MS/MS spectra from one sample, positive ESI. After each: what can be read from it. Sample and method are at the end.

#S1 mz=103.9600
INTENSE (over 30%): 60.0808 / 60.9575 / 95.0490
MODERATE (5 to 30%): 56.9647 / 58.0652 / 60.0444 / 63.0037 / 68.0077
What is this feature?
Unknown. Retention 14.4 min.

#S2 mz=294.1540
INTENSE (over 30%): 157.0494 [C7H9O4+]
MODERATE (5 to 30%): 115.0387 [C5H7O3+] / 129.0182 [C5H5O4+] / 212.0366 / 225.9153
FAINT (up to 5%): 105.0177 / 111.0077 / 133.0489 / 139.0028 / 158.0526
What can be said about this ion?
[M+NH4]+ of C12H20O7, probably Triethyl citrate, CCOC(=O)CC(O)(CC(=O)OCC)C(=O)OCC. Retention 14.9 min.
Chance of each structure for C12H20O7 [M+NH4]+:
  Triethyl citrate, CCOC(=O)CC(O)(CC(=O)OCC)C(=O)OCC 0.87
  none of these 0.13

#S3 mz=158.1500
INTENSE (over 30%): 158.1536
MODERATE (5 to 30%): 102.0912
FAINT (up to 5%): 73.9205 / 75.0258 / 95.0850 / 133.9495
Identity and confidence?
Unassigned. Retention 12.8 min.

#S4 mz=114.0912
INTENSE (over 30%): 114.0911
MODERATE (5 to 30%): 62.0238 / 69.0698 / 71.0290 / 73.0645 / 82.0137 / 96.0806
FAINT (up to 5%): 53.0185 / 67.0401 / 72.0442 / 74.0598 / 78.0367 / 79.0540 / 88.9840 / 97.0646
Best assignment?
The ion is C6H12NO+. Retention 14.2 min.

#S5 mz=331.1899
INTENSE (over 30%): 91.0541 [C7H7+] / 98.9841 / 149.0235 [C8H5O3+] / 149.0589 [C9H9O2+] / 248.8635
MODERATE (5 to 30%): 75.0259 / 77.0228 [C2H5O3+] / 203.1068 [C13H15O2+] / 204.8735 / 204.8913 / 208.8672 / 218.8672 / 219.8984 / 226.8779 / 230.8903 / 266.8729 / 288.2224 / 328.1456
Which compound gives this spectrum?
Likely formula C20H26O4 ([M+H]+, ion C20H27O4+). Retention 14.8 min.

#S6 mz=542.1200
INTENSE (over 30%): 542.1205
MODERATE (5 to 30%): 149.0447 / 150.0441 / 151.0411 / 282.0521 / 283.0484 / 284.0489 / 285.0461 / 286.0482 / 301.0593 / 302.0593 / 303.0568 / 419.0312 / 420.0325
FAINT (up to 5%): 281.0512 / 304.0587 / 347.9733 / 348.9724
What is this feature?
Ranked ion formulas (unconfirmed): C23H25N3NaO9S+ (score 0.16, explains 100%). Retention 13.0 min.

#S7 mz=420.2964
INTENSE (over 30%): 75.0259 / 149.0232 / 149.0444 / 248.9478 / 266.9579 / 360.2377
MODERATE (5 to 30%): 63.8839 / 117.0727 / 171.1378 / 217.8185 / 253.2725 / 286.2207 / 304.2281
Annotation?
Small ions: 171.1378 C10H19O2+, 149.0444 C5H9O5+. Retention 14.5 min.

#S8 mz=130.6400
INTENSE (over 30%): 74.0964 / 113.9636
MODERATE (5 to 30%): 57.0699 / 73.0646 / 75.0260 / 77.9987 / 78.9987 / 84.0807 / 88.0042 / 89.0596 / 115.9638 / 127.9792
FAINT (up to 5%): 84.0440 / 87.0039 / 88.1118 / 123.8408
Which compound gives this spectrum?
Unknown. Retention 12.4 min.

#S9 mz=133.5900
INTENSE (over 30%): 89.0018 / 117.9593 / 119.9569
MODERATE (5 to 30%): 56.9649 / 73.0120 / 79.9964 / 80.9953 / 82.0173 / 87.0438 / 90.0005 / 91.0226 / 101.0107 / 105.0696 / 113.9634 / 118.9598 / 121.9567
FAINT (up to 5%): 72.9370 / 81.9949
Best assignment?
Unknown. Retention 14.7 min.

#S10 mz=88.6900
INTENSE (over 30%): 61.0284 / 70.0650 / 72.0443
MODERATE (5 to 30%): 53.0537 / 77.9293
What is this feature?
Unassigned. Retention 14.4 min.

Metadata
Organisms in the study include: Bacteria, Fungi
MS platform: Q Exactive Plus
Material: wood shavings extract
Method: reverse phase LC-MS/MS, Q Exactive Plus
Extract: 50% methanol soak
Project: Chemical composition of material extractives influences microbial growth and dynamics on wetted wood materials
